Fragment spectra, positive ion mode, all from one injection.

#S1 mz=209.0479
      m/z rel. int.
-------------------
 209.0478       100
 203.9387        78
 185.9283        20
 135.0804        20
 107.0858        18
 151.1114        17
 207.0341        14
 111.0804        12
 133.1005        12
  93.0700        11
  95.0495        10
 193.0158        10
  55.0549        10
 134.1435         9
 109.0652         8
Likely inorganic or metal-containing ion. This scan alone may not settle the call. Retention 4.3 min.

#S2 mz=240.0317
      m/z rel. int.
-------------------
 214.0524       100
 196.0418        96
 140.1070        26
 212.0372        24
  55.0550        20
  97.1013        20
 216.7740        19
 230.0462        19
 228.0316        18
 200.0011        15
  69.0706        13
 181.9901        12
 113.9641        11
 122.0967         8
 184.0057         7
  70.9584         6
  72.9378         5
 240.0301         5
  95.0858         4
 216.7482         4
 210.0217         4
Probably not a sample metabolite as such: iron adduct ion, FeC10H13N2Na+. Retention 4.3 min.

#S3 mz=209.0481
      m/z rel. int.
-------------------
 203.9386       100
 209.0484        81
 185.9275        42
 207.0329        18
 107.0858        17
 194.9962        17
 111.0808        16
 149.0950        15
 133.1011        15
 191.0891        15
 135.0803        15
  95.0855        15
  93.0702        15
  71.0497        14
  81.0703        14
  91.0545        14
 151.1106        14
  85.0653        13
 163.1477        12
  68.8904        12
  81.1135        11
Likely inorganic or metal-containing ion. This scan alone may not settle the call. Retention 4.4 min.

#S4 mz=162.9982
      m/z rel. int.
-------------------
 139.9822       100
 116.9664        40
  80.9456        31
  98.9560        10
Likely inorganic or metal-containing ion. Retention 4.4 min.

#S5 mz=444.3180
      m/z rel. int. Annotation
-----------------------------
 129.1023       100 C6H13N2O+
  74.0971        60 C4H12N+
  84.0813        44 C5H10N+
 216.1345        26 C9H18N3O3+
  86.0970        22 C5H12N+
 199.1080        19 C9H15N2O3+
 128.1071        14 C7H14NO+
 171.1133        13 C8H15N2O2+
  70.0659        11  C4H8N+
 156.1020         7 C8H14NO2+
  60.0451         6 C2H6NO+
  72.0815         6 C4H10N+
 232.0253         6
Tentative composition C21H42N5O5+. This ion alone may not settle the call. Retention 4.4 min.

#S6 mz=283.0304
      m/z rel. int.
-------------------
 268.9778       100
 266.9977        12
Likely inorganic or metal-containing ion. Retention 4.4 min.

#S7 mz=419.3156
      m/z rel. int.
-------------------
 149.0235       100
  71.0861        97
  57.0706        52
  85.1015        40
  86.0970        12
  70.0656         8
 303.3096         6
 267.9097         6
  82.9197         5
Low-mass fragments fit 86.0970 C5H12N+, 85.1015 C6H13+, 71.0861 C5H11+, 70.0656 C4H8N+. Formula: undetermined. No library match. Retention 4.4 min.

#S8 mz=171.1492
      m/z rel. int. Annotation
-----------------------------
  89.0715       100 C3H9N2O+ (loss of C6H10)
  72.0450        92 C3H6NO+ (loss of C6H13N)
 171.1493        89 C9H19N2O+ precursor
  83.0861        28 C6H11+ (loss of C3H8N2O)
  84.0813        15 C5H10N+ (loss of C4H9NO)
  55.0549         9   C4H7+
Likely formula C9H18N2O ([M+H]+, ion C9H19N2O+). Retention 4.5 min.
Chance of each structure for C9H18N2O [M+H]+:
3-Cyclohexyl-1,1-dimethylurea, CN(C)C(=O)NC1CCCCC1, p=28%
none of these, p=72%

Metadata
Source: Nostoc punctiforme PCC 73102
Instrument: Q Exactive HF
Sample: extract: solid-phase extraction of supernatant; material: culture supernatant (SPE); method: C18 reverse phase, positive ESI, Q Exactive HF
Title: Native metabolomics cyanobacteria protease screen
